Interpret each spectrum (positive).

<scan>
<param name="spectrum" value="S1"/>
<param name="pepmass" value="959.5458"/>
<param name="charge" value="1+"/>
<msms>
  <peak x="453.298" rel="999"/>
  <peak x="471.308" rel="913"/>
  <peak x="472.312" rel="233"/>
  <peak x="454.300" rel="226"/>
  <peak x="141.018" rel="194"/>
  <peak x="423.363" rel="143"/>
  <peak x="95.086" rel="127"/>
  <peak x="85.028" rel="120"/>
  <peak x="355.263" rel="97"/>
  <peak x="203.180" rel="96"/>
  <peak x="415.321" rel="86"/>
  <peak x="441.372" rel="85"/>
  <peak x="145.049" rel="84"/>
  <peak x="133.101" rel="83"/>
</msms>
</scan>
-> Low-mass fragments fit 95.086 C7H11+, 85.028 C4H5O2+. Retention 4.3 min.

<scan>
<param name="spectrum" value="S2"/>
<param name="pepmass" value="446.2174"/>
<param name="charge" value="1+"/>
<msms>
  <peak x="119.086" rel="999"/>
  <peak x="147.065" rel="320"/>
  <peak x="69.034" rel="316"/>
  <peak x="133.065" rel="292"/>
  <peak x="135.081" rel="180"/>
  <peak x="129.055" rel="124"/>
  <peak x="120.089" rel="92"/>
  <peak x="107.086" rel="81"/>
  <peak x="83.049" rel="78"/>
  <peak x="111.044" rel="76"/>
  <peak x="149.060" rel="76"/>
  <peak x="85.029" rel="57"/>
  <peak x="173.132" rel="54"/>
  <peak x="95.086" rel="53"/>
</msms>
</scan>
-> Candidate ion formulas, none certain: C24H32NO7+ 0.51. The first would be C24H28O7 as [M+NH4]+. Assuming C24H32NO7+: fragments: 173.132 C13H17+, 149.060 C9H9O2+, 147.065 C6H11O4+, 135.081 C9H11O+, 133.065 C9H9O+, 129.055 C6H9O3+, 119.086 C9H11+, 111.044 C6H7O2+, 107.086 C8H11+, 95.086 C7H11+, 85.029 C4H5O2+, 83.049 C5H7O+, 69.034 C4H5O+. Retention 4.4 min.

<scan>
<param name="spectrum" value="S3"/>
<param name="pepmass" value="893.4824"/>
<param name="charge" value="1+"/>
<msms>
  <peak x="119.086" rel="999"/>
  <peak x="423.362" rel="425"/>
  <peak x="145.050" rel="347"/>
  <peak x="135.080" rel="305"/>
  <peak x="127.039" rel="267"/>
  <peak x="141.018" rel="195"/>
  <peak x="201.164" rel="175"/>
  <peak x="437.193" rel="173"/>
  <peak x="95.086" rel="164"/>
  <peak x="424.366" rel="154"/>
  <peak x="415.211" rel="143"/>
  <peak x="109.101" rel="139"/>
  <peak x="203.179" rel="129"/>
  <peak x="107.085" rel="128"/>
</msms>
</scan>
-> Ion formula probably C47H73O16+. Retention 4.8 min.
Peak assignments: 95.086 = C7H11+; 107.085 = C8H11+; 109.101 = C8H13+; 119.086 = C9H11+; 127.039 = C6H7O3+; 135.080 = C9H11O+; 141.018 = C6H5O4+; 145.050 = C6H9O4+; 201.164 = C15H21+; 203.179 = C15H23+; 415.211 = C24H31O6+; 423.362 = C30H47O+; 437.193 = C33H25O+

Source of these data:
Source: Mus musculus
Acquired on: Q Exactive
Preparation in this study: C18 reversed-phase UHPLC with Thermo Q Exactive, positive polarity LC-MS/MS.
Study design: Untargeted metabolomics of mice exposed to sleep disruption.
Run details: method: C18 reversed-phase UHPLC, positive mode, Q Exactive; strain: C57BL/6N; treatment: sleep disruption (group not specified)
Title: ONR MouseStudy
